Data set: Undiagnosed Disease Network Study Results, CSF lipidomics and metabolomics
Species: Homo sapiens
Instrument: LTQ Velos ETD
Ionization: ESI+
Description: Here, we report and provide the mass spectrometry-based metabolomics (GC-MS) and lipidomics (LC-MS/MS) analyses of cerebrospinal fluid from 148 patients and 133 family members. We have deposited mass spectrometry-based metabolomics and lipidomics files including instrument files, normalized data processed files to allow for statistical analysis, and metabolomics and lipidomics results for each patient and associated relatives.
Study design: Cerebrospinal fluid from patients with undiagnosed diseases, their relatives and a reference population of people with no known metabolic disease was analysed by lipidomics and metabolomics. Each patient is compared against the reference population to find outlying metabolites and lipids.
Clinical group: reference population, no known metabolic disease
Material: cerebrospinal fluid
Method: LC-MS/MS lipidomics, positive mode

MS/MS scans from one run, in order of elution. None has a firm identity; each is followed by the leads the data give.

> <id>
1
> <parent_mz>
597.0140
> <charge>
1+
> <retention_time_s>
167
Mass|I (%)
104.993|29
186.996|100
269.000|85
Probably not a sample metabolite as such: salt cluster ion, C14H21O14Na8+.

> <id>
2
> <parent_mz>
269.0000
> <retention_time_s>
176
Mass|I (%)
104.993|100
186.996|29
Probably not a sample metabolite as such: salt cluster ion, C6H9O6Na4+. This scan alone may not settle the call.

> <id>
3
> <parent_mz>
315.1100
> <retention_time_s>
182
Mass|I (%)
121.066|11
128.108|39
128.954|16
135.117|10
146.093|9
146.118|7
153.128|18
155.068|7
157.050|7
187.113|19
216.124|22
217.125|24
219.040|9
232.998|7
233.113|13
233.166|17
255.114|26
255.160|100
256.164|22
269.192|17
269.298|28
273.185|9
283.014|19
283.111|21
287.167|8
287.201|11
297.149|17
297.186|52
Low-mass fragments fit 153.128 C10H17O+, 135.117 C10H15+.

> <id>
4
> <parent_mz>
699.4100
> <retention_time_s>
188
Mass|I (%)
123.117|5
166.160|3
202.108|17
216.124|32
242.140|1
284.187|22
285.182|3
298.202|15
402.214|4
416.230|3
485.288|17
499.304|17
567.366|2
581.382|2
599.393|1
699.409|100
Low-mass fragments fit 166.160 C11H20N+, 123.117 C9H15+.

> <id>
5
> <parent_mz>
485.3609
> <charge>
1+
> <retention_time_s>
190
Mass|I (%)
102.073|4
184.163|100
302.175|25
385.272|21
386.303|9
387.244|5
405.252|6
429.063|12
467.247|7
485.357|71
The ion is C26H49N2O6+. This scan alone may not settle the call.

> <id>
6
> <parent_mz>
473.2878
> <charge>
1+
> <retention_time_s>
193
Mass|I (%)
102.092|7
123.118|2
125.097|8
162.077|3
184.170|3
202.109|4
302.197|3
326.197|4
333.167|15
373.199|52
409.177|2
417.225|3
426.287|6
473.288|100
Ranked ion formulas (unconfirmed): C23H41N2O8+ 0.11.

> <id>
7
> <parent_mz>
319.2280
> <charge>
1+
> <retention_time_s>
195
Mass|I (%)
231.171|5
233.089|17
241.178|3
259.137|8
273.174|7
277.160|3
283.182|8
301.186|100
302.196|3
The ion is C20H31O3+. This scan alone may not settle the call. Much of the strong signal is not assigned to this ion.

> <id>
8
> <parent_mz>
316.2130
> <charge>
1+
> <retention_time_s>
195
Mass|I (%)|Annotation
102.092|7|C5H12NO+
113.060|2|
123.117|3|C9H15+
128.108|3|C7H14NO+
128.954|2|
159.066|3|C7H11O4+
174.150|2|
176.092|17|C7H14NO4+
187.113|4|C13H15O+
188.116|3|
216.124|52|C10H18NO4+
221.118|3|C13H17O3+ (loss of C3H13NO2)
239.128|2|
244.065|2|
257.176|9|C14H25O4+ (loss of C2H5NO)
297.186|2|
298.189|5|
316.213|100|C16H30NO5+ precursor
C16H30NO5+; most likely C16H29NO5 as [M+H]+. No structure assigned.
Chance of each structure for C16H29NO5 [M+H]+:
- COC(=O)CCC(=O)OCCN1C(C)(C)CC(O)CC1(C)C (0.37)
- C=C(CC(=O)OC)OOCCN1C(C)(C)CC(O)CC1(C)C (0.17)
- other (0.46)

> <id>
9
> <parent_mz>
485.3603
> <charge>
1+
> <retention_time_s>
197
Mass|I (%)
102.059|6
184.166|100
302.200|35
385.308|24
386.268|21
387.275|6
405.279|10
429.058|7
The ion is C26H49N2O6+. This scan alone may not settle the call. Much of the strong signal is not assigned to this ion.

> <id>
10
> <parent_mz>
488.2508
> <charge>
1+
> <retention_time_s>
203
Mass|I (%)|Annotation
102.092|15|C5H12NO+
103.095|4|
115.039|4|
123.117|34|C9H15+
159.066|5|C7H11O4+
176.093|4|C7H14NO4+
184.170|18|C11H22NO+
185.174|15|
186.177|6|
216.124|94|C10H18NO4+
217.072|5|C9H13O6+
234.098|7|C9H16NO6+
242.140|4|C12H20NO4+
274.130|100|C12H20NO6+
300.146|4|C14H22NO6+
303.201|4|
304.203|4|
387.277|6|
488.251|35|C23H38NO10+ precursor
Tentative composition C23H38NO10+.

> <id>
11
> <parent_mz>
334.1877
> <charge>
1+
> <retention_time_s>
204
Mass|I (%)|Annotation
97.065|47|C6H9O+
99.044|63|C5H7O2+
102.876|17|
109.065|35|C7H9O+
113.060|35|C6H9O2+
115.076|32|C6H11O2+
123.081|21|C8H11O+
128.955|16|
130.087|40|
131.071|28|C6H11O3+
137.097|17|C9H13O+
141.055|15|C7H9O3+
153.053|17|
156.139|23|C9H18NO+
157.087|17|C8H13O3+
169.086|36|C9H13O3+
243.161|13|C13H23O4+ (loss of C2H5NO3)
245.187|22|
258.185|50|
274.190|17|
287.075|14|
288.204|21|
298.187|19|
302.139|14|
310.723|13|
315.197|39|
316.201|100|
328.678|15|
The ion is C15H28NO7+. This scan alone may not settle the call.

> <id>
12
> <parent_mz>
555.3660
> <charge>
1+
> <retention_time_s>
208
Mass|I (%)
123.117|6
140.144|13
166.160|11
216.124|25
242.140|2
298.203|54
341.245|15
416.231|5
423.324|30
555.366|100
Losses from the precursor: C5H8O4 to 423.324. Low-mass fragments fit 166.160 C11H20N+, 140.144 C9H18N+, 123.117 C9H15+. Ranked ion formulas (unconfirmed): C29H51N2O8+ 0.17.

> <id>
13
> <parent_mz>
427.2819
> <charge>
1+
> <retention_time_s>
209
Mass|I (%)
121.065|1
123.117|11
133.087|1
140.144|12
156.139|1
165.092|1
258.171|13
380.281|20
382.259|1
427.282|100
Low-mass fragments fit 140.144 C9H18N+, 123.117 C9H15+. Ranked ion formulas (unconfirmed): C22H39N2O6+ 0.19.

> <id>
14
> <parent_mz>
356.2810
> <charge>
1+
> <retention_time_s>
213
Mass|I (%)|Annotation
121.065|32|C8H9O+
123.117|8|C9H15+
128.954|4|
133.087|16|
139.076|7|C8H11O2+
140.144|3|
142.160|5|
165.092|47|C10H13O2+
171.126|9|
202.108|4|
209.118|3|
212.164|4|
227.129|100|C12H19O4+
258.172|8|C13H24NO4+ (loss of C7H14)
267.999|4|
285.012|5|
286.011|14|
Tentatively CC(C)(C)CC(C)(C)c1ccc(OCCOCCOCCO)cc1 or a related isomer (C20H34O4, [M+NH4]+).
Chance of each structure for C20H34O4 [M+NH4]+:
- CC(C)(C)CC(C)(C)c1ccc(OCCOCCOCCO)cc1 (0.37)
- CCCCCC(C)(C)c1ccc(OCCOCCOCCO)cc1 (0.06)
- other (0.57)

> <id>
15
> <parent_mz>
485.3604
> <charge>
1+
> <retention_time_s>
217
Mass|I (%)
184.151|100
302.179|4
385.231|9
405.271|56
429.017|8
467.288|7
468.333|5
Tentative composition C26H49N2O6+. This scan alone may not settle the call.
